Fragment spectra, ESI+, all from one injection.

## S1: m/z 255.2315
major (20-100%): m/z 255.233 [precursor], 237.220 [C16H29O+ loss of H2O], 219.211 [C16H27+ loss of 2 H2O], 181.158 [C12H21O+ loss of C4H10O], 157.120 [C9H17O2+ loss of C7H14], 149.130, 139.109, 135.114, 125.093, 121.098
What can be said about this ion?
Composition C16H31O2+; not identified further. A better scan would help confirm this. Observed at 4.3 min.

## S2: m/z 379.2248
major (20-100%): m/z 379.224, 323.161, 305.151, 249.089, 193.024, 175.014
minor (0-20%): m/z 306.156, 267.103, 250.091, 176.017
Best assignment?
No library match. Candidate ion formulas, none certain: C17H35N2O5S+ (72% of fragment height). Neutral losses: C4H8 to 323.161. Observed at 4.3 min.

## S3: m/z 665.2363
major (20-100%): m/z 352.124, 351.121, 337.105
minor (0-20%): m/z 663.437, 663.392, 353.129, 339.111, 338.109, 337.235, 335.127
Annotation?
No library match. Candidate ion formulas, none certain: C39H37O10+ (85% of fragment height). Observed at 4.3 min.

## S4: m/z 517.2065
major (20-100%): m/z 193.083 [C11H13O3+], 149.057 [C9H9O2+]
minor (0-20%): m/z 515.284, 351.143 [C18H23O7+ loss of C9H10O3], 307.118 [C16H19O6+], 194.090, 151.065, 150.062, 113.058, 105.029
What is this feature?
Ion formula probably C27H33O10+. Observed at 4.4 min.
Ranked candidates for C27H32O10 [M+H]+: O=C(CCCC(=O)OCCOCCOC(=O)c1ccccc1)OCCOCCOC(=O)c1ccccc1 (in silico) (0.15) | CC(C)(C(=O)OCCOCCOC(=O)c1ccccc1)C(=O)OCCOCCOC(=O)c1ccccc1 (in silico) (0.03) | other (0.82)

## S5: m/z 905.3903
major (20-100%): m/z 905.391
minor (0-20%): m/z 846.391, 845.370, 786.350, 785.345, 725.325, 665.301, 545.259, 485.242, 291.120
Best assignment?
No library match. Formula: undetermined. Neutral losses: C2H4O2 to 845.370, C6H12O6 to 725.325. Observed at 4.4 min.

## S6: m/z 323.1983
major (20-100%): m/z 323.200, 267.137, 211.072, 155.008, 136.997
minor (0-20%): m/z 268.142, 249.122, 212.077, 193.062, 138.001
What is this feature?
Ion formula probably C15H32O5P+. A better scan would help confirm this. Observed at 4.4 min.

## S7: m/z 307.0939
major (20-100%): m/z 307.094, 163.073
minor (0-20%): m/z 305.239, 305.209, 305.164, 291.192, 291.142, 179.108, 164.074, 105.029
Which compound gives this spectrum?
Ion formula probably C17H16NaO4+. Observed at 4.4 min.

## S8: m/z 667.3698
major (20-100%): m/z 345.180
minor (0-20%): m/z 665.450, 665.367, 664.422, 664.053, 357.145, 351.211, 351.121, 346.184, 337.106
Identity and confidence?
Tentatively butyl 3-dibutoxyphosphorylpropanoate, CCCCOC(=O)CCP(=O)(OCCCC)OCCCC (C15H31O5P, [2M+Na]+). This ion alone may not settle the call. Observed at 4.4 min.

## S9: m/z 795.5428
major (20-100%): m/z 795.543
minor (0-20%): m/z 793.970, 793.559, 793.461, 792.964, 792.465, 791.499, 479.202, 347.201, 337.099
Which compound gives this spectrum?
Ion formula probably C39H80NaO14+. This ion alone may not settle the call. Observed at 4.4 min.

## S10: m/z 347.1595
major (20-100%): m/z 347.159 [precursor], 291.097 [C10H21NaO6P+ loss of C4H8]
minor (0-20%): m/z 345.182, 343.090, 299.067, 292.102, 235.036, 197.183, 155.069 [C8H11O3+ loss of C6H18NaO3P], 119.082
Which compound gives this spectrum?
Ion formula probably C14H29NaO6P+. Observed at 4.4 min.

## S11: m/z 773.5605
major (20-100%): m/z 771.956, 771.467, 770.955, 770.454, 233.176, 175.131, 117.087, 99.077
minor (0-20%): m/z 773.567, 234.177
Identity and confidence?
Ion formula probably C39H81O14+. A better scan would help confirm this. Much of the strong signal is not assigned to this ion. Observed at 4.4 min.

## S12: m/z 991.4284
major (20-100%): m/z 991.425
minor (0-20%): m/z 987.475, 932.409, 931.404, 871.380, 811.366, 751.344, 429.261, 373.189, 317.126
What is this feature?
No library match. Formula: undetermined. Neutral losses: C2H4O2 to 931.404, C6H12O6 to 811.366. Observed at 4.4 min.

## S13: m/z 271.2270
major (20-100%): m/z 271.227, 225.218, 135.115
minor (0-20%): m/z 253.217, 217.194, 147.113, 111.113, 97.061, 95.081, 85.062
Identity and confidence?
Ion formula probably C16H31O3+. Observed at 4.5 min.

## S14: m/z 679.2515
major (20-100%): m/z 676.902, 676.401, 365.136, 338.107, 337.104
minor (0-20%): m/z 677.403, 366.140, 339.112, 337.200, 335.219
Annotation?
Ion formula probably C38H40NaO10+. This ion alone may not settle the call. Observed at 4.5 min.

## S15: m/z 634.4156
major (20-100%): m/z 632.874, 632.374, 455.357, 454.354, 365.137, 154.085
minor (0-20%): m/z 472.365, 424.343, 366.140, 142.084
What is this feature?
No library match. Formula: undetermined. Neutral losses: C6H10O5 to 472.365, C6H12O6 to 454.354. Observed at 4.5 min.

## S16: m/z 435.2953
major (20-100%): m/z 317.196 [C16H29O6+ loss of C6H14O2], 273.165, 255.162, 217.105 [C10H17O5+], 163.132 [C8H19O3+], 163.074 [C10H11O2+], 157.085 [C8H13O3+], 155.067, 145.120, 89.055
Identity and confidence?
Tentatively Bis[2-(2-butoxyethoxy)ethyl] hexandioate, CCCCOCCOCCOC(=O)CCCCC(=O)OCCOCCOCCCC (C22H42O8, [M+H]+). Observed at 4.5 min.
Ranked candidates for C22H42O8 [M+H]+: Bis[2-(2-butoxyethoxy)ethyl] hexandioate, CCCCOCCOCCOC(=O)CCCCC(=O)OCCOCCOCCCC (0.63) | bis[2-[2-(2-methylpropoxy)ethoxy]ethyl] hexanedioate, CC(C)COCCOCCOC(=O)CCCCC(=O)OCCOCCOCC(C)C (0.08) | bis[2-(2-butoxyethoxy)ethyl] 2-propylpropanedioate, CCCCOCCOCCOC(=O)C(CCC)C(=O)OCCOCCOCCCC (0.04) | bis[2-(2-butoxyethoxy)ethyl] 3-methylpentanedioate, CCCCOCCOCCOC(=O)CC(C)CC(=O)OCCOCCOCCCC (0.03) | other (0.22)

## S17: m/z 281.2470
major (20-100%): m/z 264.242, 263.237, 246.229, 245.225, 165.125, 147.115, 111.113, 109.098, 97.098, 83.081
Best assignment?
Composition C18H33O2+; not identified further. A better scan would help confirm this. Much of the strong signal is not assigned to this ion. Observed at 4.5 min.

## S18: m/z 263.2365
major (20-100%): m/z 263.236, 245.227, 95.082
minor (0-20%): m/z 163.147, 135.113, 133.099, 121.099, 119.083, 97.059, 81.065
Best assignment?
Composition C18H31O+; not identified further. Observed at 4.5 min.

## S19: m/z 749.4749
major (20-100%): m/z 747.468, 746.952, 746.439, 291.232 [C19H31O2+], 243.151, 221.137, 199.124, 177.111, 133.083, 89.055
Best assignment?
Ion formula probably C42H70O9P+. Observed at 4.6 min.
Ranked candidates for C42H71O10P [M+H-H2O]+: CCCCCCCCCc1ccc(OCCOCCOCCOP(=O)(O)OCCOCCOCCOc2ccc(CCCCCCCCC)cc2)cc1 (0.14) | other (0.86)

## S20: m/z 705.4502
major (20-100%): m/z 365.136 [C22H21O5+]
minor (0-20%): m/z 702.930, 702.413, 366.139, 291.232 [C19H31O2+], 221.138 [C10H21O5+], 199.124, 177.111 [C8H17O4+], 133.083, 89.055
Identity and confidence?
Ion formula probably C36H65O13+. Observed at 4.6 min.
Ranked candidates for C36H64O13 [M+H]+: CC(C)(C)CC(C)(C)c1ccc(OCCOCCOCCOCCOCCOCCOCCOCCOCCOCCOCC(=O)O)cc1 (0.10) | CCCCCCCCCc1ccc(OCCOCCOCCOCCOCCOCCOCCOCCOCCOCCOC(=O)O)cc1 (in silico) (0.08) | other (0.82)

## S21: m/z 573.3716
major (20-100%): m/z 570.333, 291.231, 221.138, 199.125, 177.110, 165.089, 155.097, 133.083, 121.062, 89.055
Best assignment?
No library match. Formula: undetermined. Observed at 4.7 min.

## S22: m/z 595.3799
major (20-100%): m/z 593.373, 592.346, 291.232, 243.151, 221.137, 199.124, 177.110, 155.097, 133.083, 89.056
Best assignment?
Ion formula probably C31H56NaO9+. A better scan would help confirm this. Observed at 4.7 min.

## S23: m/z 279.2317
major (20-100%): m/z 279.231 [precursor], 261.221 [C18H29O+ loss of H2O], 251.241, 233.225 [C17H29+ loss of CH2O2], 153.126 [C10H17O+ loss of C8H14O], 135.115 [C10H15+ loss of C8H16O2], 83.081
minor (0-20%): m/z 154.129, 121.098, 109.099
What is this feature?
Composition C18H31O2+; not identified further. A better scan would help confirm this. Observed at 4.7 min.

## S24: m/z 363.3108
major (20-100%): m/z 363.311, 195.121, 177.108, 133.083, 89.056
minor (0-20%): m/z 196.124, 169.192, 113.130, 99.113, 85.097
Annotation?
Ion formula probably C20H43O5+. A better scan would help confirm this. Observed at 4.8 min.

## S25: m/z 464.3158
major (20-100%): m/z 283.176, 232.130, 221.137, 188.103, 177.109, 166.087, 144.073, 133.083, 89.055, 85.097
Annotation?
Ion formula probably C23H47NO6P+. This spectrum alone may not be enough to confirm it. Observed at 4.8 min.

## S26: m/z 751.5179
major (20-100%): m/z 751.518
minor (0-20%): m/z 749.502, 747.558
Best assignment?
Composition C37H76NaO13+; not identified further. This ion alone may not settle the call. Observed at 4.8 min.

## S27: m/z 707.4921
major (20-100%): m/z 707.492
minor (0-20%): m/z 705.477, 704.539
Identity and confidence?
Composition C35H72NaO12+; not identified further. This ion alone may not settle the call. Observed at 4.8 min.

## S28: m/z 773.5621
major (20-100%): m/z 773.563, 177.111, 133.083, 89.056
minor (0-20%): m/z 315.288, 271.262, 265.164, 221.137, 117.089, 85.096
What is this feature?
Ion formula probably C39H81O14+. A better scan would help confirm this. Observed at 4.8 min.

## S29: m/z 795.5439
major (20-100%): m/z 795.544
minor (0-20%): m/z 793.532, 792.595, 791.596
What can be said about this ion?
Ion formula probably C39H80NaO14+. This ion alone may not settle the call. Observed at 4.8 min.

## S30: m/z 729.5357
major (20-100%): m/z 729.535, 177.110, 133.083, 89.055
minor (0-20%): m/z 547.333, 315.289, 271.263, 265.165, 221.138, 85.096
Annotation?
Ion formula probably C37H77O13+. A better scan would help confirm this. Observed at 4.8 min.

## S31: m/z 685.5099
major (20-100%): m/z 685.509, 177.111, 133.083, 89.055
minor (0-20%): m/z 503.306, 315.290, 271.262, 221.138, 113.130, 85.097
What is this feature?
Ion formula probably C35H73O12+. A better scan would help confirm this. Observed at 4.8 min.

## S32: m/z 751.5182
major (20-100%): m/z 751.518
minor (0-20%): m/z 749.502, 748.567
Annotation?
Composition C37H76NaO13+; not identified further. This ion alone may not settle the call. Observed at 4.8 min.

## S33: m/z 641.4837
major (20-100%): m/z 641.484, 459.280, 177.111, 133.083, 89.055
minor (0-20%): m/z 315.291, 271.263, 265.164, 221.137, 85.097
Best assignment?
Composition C33H69O11+; not identified further. Observed at 4.8 min.

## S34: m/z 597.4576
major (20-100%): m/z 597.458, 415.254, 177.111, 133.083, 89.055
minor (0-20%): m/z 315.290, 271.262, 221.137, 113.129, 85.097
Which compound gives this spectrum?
Ion C31H65O10+, likely [M+H]+ of C31H64O10; structure open. Observed at 4.8 min.

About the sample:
Instrument: maXis
Sample: run type: blank
Study: DrugMetabolism
